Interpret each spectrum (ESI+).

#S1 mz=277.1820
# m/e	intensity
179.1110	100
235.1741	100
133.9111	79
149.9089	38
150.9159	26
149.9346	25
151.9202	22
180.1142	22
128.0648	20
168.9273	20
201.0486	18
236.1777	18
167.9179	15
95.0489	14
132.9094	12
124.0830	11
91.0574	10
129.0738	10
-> The ion is C17H25O3+. Some main peaks are unassigned, so the spectrum may be mixed. Retention 6.1 min.

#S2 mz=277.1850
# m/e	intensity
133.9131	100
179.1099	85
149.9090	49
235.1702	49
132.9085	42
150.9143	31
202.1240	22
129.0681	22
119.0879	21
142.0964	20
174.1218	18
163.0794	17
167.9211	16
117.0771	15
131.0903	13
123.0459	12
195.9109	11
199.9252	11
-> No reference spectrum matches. No formula scored well. Retention 6.1 min.

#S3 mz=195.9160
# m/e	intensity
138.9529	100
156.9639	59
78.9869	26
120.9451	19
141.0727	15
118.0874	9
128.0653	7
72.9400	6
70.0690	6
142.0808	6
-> Likely inorganic or metal-containing ion. Retention 6.3 min.

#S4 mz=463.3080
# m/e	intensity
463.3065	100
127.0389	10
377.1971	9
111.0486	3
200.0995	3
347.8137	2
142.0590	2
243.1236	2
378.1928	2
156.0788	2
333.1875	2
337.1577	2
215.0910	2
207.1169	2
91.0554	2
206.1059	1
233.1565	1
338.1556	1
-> Tentative composition C27H43O6+. This scan alone may not settle the call. Retention 6.9 min.

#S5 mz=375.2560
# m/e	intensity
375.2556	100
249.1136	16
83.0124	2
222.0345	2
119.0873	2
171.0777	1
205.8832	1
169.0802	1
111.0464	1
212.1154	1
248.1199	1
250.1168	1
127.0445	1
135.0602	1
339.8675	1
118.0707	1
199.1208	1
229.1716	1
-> Tentative composition C23H35O4+. Retention 7.0 min.
Assigned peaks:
83.0124 C4H3O2+
119.0873 C9H11+
249.1136 C14H17O4+ (loss of C9H18)
375.2556 C23H35O4+ precursor
Structure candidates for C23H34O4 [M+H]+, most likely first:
CCCCCCC(C)(C)c1cc(OCC(=O)O)c2c(c1)OC1CCCCC21 (0.11)
something else (0.89)

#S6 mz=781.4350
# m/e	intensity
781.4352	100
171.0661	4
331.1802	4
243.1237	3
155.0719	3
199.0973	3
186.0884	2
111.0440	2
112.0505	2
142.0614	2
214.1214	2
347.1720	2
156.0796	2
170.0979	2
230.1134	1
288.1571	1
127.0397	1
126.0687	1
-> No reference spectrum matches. No formula scored well. Low-mass fragments fit 170.0979 C12H12N+, 155.0719 C8H11O3+, 142.0614 C5H8N3O2+, 127.0397 C6H7O3+. Retention 8.0 min.

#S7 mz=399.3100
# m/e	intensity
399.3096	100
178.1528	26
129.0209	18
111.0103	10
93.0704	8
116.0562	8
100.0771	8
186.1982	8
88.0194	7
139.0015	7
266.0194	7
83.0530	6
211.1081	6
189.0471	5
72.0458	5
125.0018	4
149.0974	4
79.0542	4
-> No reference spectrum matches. No formula scored well. Low-mass fragments fit 149.0974 C10H13O+, 100.0771 C5H10NO+, 93.0704 C7H9+, 79.0542 C6H7+. Retention 8.1 min.

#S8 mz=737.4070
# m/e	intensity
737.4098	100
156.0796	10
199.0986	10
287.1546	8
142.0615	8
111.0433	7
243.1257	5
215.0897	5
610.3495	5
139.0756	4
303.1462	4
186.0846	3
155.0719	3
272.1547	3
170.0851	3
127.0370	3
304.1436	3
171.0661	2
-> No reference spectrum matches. No formula scored well. Low-mass fragments fit 155.0719 C8H11O3+, 142.0615 C5H8N3O2+. Retention 8.1 min.

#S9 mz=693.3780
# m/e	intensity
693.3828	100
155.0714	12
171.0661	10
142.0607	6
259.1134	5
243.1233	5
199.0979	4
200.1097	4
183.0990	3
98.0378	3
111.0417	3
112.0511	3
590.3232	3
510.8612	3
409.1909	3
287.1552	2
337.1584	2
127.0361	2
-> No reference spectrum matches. No formula scored well. Low-mass fragments fit 155.0714 C8H11O3+, 112.0511 C4H6N3O+. Retention 8.3 min.

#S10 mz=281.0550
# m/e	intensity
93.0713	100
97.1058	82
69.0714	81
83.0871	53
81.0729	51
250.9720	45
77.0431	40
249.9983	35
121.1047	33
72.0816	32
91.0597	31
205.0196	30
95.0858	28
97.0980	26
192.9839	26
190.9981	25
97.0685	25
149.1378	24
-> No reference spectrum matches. No formula scored well. Low-mass fragments fit 72.0816 C4H10N+. Retention 9.4 min.

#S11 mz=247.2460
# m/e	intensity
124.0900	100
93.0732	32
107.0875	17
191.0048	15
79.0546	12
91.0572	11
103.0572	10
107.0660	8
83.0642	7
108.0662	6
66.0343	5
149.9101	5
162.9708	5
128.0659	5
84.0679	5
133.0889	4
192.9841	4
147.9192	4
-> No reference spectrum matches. No formula scored well. Retention 9.4 min.

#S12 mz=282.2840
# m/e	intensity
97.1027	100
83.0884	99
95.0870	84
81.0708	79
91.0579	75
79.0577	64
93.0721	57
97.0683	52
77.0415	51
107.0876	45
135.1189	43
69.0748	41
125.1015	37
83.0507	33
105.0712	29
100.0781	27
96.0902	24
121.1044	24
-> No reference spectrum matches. No formula scored well. Low-mass fragments fit 81.0708 C6H9+. Retention 9.4 min.

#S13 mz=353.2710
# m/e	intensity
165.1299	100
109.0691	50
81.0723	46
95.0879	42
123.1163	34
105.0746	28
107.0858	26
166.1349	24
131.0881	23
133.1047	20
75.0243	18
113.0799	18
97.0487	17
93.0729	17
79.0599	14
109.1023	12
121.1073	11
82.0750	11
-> Tentative composition C21H37O4+. Some main peaks are unassigned, so the spectrum may be mixed. Retention 9.4 min.

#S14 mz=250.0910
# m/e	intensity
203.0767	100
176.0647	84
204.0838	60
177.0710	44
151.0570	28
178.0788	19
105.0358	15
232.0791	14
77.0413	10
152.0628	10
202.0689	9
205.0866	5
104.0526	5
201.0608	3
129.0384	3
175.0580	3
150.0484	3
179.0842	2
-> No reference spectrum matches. No formula scored well. Losses from the precursor: H2O to 232.0791, CH2O2 to 204.0838. Retention 9.7 min.

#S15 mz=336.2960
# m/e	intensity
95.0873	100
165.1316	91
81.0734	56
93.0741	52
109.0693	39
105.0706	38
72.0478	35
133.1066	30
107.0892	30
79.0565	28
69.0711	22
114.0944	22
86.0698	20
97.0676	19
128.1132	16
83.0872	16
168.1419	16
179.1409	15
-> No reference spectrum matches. No formula scored well. Low-mass fragments fit 105.0706 C8H9+, 69.0711 C5H9+. Retention 9.8 min.

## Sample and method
MS platform: Xevo G2 Q-Tof
Preparation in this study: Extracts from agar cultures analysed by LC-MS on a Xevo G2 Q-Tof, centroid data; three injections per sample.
Medium: PDA
Run type: medium control
Data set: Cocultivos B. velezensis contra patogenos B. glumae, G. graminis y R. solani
Keywords: coculture
MassIVE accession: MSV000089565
